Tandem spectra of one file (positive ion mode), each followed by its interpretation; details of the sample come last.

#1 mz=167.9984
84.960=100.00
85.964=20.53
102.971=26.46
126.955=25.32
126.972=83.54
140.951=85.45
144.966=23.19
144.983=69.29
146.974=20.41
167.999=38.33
Likely inorganic or metal-containing ion. Retention 14.3 min.

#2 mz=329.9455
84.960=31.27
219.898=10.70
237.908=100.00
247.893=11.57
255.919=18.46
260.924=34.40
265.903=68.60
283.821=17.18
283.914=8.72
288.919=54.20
Likely inorganic or metal-containing ion. Retention 14.3 min.

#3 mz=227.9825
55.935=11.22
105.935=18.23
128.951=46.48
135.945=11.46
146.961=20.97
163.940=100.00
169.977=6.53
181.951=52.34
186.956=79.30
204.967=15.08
Likely inorganic or metal-containing ion. Retention 14.2 min.

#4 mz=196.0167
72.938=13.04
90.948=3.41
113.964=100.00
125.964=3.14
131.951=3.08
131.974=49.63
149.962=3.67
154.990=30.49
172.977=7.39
Likely inorganic or metal-containing ion. Retention 14.2 min.

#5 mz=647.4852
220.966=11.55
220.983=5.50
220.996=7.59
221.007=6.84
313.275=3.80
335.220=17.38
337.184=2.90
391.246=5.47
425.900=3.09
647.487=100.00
Best ion formula, uncertain: C37H68NaO7+. Retention 14.1 min.

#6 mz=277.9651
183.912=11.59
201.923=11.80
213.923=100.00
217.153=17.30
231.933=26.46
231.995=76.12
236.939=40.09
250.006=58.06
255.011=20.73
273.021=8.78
Likely inorganic or metal-containing ion. Retention 14.6 min.

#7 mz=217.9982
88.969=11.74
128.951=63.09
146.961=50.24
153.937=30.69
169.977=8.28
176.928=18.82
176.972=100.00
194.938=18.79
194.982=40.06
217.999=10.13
Likely inorganic or metal-containing ion. Retention 14.7 min.

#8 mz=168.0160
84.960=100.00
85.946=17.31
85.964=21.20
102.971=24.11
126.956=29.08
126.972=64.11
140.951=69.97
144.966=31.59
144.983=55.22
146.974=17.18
Likely inorganic or metal-containing ion. Retention 14.4 min.

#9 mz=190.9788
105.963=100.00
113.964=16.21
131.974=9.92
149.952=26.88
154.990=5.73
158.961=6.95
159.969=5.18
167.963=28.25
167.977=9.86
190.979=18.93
Likely inorganic or metal-containing ion. Retention 14.4 min.

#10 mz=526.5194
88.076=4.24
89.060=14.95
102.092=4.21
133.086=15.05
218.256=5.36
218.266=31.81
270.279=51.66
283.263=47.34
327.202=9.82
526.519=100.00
Best ion formula, uncertain: C33H68NO3+. Retention 13.9 min.
Peak assignments: 526.519 C33H68NO3+ precursor; 283.263 C18H35O2+; 270.279 C17H36NO+; 102.092 C5H12NO+; 88.076 C4H10NO+

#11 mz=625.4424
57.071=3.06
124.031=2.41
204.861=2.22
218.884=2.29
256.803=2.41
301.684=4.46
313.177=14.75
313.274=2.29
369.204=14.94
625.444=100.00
Best ion formula, uncertain: C37H62NaO6+. Retention 13.8 min.
Peak assignments: 625.444 C37H62NaO6+ precursor; 369.204 C21H30NaO4+; 313.274 C19H37O3+; 313.177 C18H26NaO3+; 57.071 C4H9+

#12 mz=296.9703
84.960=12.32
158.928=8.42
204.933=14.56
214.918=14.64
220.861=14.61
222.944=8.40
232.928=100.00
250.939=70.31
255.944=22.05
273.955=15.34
Likely inorganic or metal-containing ion. Retention 14.2 min.

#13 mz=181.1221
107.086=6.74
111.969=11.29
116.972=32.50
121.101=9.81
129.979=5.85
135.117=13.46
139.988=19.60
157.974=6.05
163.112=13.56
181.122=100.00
The ion is C11H17O2+. Retention 14.7 min.

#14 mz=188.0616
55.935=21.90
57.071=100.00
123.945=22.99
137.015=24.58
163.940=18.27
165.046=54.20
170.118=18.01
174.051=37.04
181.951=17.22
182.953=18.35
No confident formula. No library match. Retention 14.7 min.

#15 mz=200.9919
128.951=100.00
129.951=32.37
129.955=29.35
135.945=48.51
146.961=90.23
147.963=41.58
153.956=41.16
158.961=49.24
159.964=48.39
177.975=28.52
Likely inorganic or metal-containing ion. Retention 14.5 min.

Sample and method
Source given for the study: environmental samples
Sample: material: algae extract 45% in marine DOM; method: laboratory 8; extract: PPL solid-phase extraction
Title: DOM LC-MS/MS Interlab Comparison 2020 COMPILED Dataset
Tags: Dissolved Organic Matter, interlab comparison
